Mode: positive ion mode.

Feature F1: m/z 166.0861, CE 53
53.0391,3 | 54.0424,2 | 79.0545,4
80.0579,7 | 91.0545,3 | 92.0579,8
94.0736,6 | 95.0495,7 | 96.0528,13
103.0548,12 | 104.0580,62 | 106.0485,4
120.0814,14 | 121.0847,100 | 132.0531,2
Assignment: Composition C9H12NO2+; not identified further. Much of the strong signal is not assigned to this ion. Observed at 8.4 min.

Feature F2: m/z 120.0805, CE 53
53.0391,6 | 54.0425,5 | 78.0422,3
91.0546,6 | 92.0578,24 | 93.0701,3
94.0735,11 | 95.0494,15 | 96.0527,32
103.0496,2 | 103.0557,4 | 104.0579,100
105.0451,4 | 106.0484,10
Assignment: Composition C8H10N+; not identified further. May be an in-source fragment. Much of the strong signal is not assigned to this ion. Observed at 8.4 min.

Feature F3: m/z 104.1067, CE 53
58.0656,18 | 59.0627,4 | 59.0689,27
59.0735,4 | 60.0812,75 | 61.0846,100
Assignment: C5H14NO, seen as [M]+; assigned to Choline, C[N+](C)(C)CCO. Much of the strong signal is not assigned to this ion. Observed at 8.4 min.

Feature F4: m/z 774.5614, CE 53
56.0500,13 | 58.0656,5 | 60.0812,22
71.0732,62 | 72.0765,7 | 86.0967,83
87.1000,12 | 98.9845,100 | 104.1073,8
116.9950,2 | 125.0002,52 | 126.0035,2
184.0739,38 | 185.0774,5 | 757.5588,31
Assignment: A weak lead: PC 34:2;O, C42H80NO9P, [M+H]+. Estimated probability 0.57. Observed at 8.5 min.
Annotated peaks: 56.0500 C3H6N+; 58.0656 C3H8N+; 60.0812 C3H10N+; 86.0967 C5H12N+; 98.9845 H4O4P+; 104.1073 C5H14NO+; 125.0002 C2H6O4P+; 184.0739 C5H15NO4P+

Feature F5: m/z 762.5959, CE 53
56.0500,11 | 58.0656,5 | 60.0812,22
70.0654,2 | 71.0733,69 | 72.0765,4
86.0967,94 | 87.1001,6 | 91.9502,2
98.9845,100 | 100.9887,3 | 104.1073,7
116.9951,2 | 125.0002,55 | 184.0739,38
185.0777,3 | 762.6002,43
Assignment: Probably PC 34:0, C42H84NO8P, as [M+H]+. A better scan would help confirm this. Estimated probability 0.84. Observed at 8.5 min.
Annotated peaks: 56.0500 C3H6N+; 58.0656 C3H8N+; 60.0812 C3H10N+; 86.0967 C5H12N+; 98.9845 H4O4P+; 104.1073 C5H14NO+; 125.0002 C2H6O4P+; 184.0739 C5H15NO4P+; 762.6002 precursor

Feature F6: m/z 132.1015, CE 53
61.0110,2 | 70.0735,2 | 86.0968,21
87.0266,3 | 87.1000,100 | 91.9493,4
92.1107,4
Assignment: Composition C6H14NO2+; not identified further. Much of the strong signal is not assigned to this ion. Observed at 8.5 min.

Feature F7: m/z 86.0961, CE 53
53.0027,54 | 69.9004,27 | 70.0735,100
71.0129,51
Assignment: Ion formula probably C5H12N+. A better scan would help confirm this. Much of the strong signal is not assigned to this ion. Observed at 8.6 min.

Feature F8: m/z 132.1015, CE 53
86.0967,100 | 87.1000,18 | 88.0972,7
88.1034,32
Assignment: Tentatively Isoleucine, CCC(C)C(N)C(=O)O or a related isomer (C6H13NO2, [M+H]+). Class: Carboxylic acids and derivatives. Estimated probability 0.58. Observed at 8.7 min.
Annotated peaks: 86.0967 C5H12N+
Possible structures for C6H13NO2 [M+H]+ (probability): Isoleucine, CCC(C)C(N)C(=O)O 0.58; Leucine, CC(C)CC(N)C(=O)O 0.07; not listed 0.35

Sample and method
Species: Rattus norvegicus
MS platform: Thermo Q Exactive Orbitrap
Sample metadata: time: 3 weeks treatment; health: control (group housed); treatment: vehicle (saline); material: serum; chromatography: HILIC; SeQuant ZIC-HILIC (150 x 2.1mm,5um); group: Control
Project: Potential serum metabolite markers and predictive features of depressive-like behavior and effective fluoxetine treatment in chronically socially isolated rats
